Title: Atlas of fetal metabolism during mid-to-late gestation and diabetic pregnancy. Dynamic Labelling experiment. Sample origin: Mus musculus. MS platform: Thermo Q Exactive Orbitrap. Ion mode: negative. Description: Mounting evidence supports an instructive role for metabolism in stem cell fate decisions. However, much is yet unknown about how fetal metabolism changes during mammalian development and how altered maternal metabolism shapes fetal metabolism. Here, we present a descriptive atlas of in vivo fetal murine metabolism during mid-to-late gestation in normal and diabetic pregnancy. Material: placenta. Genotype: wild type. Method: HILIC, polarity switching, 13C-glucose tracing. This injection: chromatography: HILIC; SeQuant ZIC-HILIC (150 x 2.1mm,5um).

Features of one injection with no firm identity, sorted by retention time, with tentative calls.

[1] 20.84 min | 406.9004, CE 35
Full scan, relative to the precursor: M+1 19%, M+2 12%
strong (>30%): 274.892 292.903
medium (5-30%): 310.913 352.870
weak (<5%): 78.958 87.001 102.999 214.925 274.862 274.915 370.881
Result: Reads as inorganic or metal-containing ion. (p = 0.80)

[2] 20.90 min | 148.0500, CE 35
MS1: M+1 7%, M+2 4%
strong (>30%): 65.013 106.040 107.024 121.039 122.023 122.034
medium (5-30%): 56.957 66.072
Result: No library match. No confident formula. Neutral losses: HCN to 121.039, C2H2O to 106.040.

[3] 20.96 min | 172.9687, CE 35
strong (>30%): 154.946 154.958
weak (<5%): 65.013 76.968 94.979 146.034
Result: Reads as inorganic or metal-containing ion. (p = 0.80) The spectrum may be mixed.

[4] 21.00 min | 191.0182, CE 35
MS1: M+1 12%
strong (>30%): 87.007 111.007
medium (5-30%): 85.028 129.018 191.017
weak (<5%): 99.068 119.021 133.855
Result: Ion formula C6H7O7-; adduct and structure open. A better scan would help confirm this. Much of the strong signal is not assigned to this ion.

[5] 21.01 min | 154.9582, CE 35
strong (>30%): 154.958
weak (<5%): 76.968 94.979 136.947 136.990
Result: Reads as inorganic or metal-containing ion. A better scan would help confirm this. (p = 0.78)

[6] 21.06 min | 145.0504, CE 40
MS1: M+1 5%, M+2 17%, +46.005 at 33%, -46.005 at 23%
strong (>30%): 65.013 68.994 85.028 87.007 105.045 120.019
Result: Tentative composition C6H9O4-. A better scan would help confirm this. Much of the strong signal is not assigned to this ion.

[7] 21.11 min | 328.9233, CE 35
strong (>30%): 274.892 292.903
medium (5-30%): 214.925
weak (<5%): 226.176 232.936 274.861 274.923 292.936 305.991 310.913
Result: Reads as inorganic or metal-containing ion. (p = 0.80)

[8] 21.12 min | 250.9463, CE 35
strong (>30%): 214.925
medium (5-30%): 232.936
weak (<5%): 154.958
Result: Reads as inorganic or metal-containing ion. (p = 0.80)

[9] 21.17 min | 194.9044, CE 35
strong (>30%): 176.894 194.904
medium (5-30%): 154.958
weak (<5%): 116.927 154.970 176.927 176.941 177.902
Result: Reads as inorganic or metal-containing ion. (p = 0.80)

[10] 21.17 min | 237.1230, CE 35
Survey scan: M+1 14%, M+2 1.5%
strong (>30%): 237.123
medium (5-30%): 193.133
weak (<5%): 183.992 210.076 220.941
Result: Tentative composition C12H17N2O3-. A better scan would help confirm this.

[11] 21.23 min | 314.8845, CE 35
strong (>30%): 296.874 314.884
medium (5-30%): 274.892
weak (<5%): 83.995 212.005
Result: Reads as inorganic or metal-containing ion. (p = 0.65)

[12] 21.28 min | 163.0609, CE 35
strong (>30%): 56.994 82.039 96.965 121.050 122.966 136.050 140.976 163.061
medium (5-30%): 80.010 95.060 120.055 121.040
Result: Tentative composition C7H7N4O-. This spectrum alone may not be enough to confirm it. Much of the strong signal is not assigned to this ion. The spectrum may be mixed.

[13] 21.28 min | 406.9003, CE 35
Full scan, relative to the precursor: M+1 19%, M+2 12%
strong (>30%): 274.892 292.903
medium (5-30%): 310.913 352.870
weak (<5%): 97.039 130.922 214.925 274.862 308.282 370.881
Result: Reads as inorganic or metal-containing ion. (p = 0.80)

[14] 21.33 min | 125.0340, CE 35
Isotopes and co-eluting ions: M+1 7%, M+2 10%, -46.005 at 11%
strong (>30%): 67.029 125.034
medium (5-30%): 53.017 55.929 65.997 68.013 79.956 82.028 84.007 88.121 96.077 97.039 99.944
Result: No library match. No confident formula. Neutral losses: CO to 97.039, HNCO to 82.028.

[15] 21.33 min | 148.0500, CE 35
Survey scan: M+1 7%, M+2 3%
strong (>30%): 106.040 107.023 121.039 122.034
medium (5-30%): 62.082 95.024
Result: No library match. No confident formula. Neutral losses: HCN to 121.039, C2H2O to 106.040.

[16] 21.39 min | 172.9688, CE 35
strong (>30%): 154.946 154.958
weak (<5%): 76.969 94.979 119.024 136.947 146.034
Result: Reads as inorganic or metal-containing ion. (p = 0.80)
